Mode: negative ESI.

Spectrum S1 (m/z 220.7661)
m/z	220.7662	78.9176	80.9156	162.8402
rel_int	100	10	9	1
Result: Likely inorganic or metal-containing ion. Estimated probability 0.80. tR 9.0 min. CE 35.

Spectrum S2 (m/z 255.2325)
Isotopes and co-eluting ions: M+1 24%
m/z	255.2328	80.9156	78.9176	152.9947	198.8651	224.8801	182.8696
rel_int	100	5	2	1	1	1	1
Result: Ion formula probably C16H31O2-. tR 9.0 min. CE 35.

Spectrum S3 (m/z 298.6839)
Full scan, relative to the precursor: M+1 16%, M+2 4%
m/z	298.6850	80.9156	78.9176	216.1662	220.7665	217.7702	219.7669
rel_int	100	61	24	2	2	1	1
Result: Likely inorganic or metal-containing ion. Estimated probability 0.80. tR 9.0 min. CE 35.

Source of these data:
Acquired on: Q Exactive
Sample metadata: time: 96 hours; setting: Puget Sound seawater, 8 m depth, summer; dose: 90 nM; material: marine particulate matter on filter; method: HILIC negative mode DDA; latitude and longitude as deposited: 48.15 N, 123.01 W; treatment: 13C7,15N-labelled homarine
Study: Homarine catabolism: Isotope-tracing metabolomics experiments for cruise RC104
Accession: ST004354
